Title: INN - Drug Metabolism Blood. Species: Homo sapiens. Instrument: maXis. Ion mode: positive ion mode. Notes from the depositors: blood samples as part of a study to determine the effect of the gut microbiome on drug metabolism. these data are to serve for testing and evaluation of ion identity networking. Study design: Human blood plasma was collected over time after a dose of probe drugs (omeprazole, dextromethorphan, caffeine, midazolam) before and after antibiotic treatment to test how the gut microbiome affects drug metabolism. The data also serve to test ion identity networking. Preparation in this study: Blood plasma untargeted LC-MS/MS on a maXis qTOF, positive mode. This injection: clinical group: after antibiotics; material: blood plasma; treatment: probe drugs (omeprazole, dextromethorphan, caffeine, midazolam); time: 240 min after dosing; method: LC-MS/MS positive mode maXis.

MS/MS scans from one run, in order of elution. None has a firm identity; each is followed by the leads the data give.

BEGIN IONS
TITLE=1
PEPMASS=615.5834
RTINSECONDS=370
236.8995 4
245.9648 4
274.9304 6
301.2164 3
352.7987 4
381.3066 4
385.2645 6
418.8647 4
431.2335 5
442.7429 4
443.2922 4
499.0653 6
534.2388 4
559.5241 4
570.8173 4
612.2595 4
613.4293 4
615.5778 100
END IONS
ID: Tentative composition C38H76N2NaO2+. Another ion of the same compound would help confirm this.

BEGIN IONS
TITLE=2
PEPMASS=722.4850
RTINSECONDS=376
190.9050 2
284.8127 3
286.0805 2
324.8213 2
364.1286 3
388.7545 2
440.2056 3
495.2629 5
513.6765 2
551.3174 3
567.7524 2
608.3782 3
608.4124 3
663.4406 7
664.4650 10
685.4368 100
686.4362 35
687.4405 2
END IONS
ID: Ranked ion formulas (unconfirmed): C40H68NO10+ (score 0.11, explains 47%).

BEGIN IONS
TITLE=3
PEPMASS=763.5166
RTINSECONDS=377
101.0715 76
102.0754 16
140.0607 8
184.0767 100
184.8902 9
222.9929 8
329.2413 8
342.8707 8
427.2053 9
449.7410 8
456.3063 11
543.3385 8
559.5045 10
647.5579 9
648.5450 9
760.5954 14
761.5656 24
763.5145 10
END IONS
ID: Low-mass fragments fit 101.0715 C4H9N2O+.

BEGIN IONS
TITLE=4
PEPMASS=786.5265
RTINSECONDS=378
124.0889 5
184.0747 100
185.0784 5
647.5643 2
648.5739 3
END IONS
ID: Tentative composition C42H77NO10P+.

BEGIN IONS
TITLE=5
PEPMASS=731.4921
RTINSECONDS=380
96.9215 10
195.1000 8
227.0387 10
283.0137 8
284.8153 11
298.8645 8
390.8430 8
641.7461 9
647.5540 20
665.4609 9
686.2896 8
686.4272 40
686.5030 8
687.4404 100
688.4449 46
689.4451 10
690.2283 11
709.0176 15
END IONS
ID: Tentative composition C41H73NaO7P+. Another ion of the same compound would help confirm this.
Assigned peaks: 687.4404 C38H65NaO7P+ (C3H8 lost)

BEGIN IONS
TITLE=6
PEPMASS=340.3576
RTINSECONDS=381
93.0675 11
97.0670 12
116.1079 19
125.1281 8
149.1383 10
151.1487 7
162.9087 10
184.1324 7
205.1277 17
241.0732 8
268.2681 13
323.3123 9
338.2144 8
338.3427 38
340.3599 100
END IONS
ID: Tentative composition C22H46NO+. A better scan would help confirm this.

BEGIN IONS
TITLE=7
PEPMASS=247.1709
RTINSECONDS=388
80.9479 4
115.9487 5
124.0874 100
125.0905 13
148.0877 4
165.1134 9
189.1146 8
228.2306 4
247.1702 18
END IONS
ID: Tentative composition C16H23O2+.

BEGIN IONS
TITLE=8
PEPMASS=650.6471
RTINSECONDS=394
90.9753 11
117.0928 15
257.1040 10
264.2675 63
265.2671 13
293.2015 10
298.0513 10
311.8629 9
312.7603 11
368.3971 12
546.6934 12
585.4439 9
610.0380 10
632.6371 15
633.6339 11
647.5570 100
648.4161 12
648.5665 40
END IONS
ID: Tentative composition C42H84NO3+. Some main peaks are unassigned, so the spectrum may be mixed.

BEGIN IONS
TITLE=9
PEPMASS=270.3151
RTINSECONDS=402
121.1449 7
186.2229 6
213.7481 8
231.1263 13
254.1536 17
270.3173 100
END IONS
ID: Tentative composition C18H40N+.

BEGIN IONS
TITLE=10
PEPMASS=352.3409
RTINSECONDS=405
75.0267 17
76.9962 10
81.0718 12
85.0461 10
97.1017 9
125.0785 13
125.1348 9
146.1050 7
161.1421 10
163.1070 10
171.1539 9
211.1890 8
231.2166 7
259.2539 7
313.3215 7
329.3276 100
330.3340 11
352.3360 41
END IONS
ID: Low-mass fragments fit 97.1017 C7H13+, 81.0718 C6H9+.

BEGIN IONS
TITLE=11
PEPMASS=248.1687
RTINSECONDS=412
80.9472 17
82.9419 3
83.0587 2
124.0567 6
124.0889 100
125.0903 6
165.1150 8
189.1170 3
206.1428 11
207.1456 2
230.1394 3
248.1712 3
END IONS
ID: Tentative composition C12H19N6+. What was isolated is the M+1 isotope of that ion.

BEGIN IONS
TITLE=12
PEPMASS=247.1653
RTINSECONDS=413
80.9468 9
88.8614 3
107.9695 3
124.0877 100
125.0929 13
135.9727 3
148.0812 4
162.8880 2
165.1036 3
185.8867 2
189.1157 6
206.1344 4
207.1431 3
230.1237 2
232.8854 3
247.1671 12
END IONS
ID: Tentative composition C12H19N6+. A better scan would help confirm this.
Assigned peaks: 124.0877 C6H10N3+ | 189.1157 C10H13N4+ (C2H6N2 lost) | 247.1671 C12H19N6+ (precursor)

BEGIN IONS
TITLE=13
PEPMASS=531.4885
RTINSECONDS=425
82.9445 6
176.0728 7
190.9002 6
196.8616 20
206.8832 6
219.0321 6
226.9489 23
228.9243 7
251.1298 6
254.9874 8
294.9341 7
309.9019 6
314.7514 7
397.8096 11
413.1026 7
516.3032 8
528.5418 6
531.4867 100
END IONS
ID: The ion is C32H64N2NaO2+. Another ion of the same compound would help confirm this.

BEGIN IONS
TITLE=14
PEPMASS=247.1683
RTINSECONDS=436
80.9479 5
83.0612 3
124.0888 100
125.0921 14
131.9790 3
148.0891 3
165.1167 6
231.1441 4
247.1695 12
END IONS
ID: Tentative composition C16H23O2+.

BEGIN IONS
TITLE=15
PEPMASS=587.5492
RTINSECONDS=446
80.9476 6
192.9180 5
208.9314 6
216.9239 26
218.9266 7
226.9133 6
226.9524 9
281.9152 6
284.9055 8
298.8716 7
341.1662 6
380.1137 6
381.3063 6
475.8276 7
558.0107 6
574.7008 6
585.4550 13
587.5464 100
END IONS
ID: The ion is C36H72N2NaO2+. Another ion of the same compound would help confirm this.

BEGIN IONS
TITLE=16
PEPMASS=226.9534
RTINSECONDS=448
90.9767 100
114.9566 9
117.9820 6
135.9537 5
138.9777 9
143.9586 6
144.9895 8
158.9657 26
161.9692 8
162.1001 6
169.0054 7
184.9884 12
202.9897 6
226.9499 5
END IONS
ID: Reads as inorganic or metal-containing ion.

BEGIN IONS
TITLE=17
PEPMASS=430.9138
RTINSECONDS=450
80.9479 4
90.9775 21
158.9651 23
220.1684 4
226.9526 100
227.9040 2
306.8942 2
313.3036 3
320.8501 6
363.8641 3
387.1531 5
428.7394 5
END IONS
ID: Reads as inorganic or metal-containing ion.

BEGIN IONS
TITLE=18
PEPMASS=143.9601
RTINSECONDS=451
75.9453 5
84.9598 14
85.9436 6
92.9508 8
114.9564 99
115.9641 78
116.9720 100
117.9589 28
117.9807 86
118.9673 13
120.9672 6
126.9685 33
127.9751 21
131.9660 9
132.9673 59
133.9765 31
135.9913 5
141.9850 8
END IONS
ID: Reads as inorganic or metal-containing ion.

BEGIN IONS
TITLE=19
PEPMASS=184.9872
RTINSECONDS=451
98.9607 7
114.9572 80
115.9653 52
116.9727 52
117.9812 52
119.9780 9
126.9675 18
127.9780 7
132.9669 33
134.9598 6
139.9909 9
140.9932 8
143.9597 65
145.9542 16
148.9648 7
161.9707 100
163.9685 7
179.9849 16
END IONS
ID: Reads as inorganic or metal-containing ion.

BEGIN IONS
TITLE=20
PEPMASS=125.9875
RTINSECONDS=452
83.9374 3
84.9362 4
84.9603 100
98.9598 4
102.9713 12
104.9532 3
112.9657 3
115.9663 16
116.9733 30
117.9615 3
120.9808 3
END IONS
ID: Reads as inorganic or metal-containing ion. A better scan would help confirm this.

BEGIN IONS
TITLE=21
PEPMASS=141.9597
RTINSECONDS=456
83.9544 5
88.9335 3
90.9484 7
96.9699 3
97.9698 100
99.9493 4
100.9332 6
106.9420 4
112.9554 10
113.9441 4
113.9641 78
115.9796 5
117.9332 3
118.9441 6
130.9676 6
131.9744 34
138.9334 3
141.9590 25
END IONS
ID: Reads as inorganic or metal-containing ion.
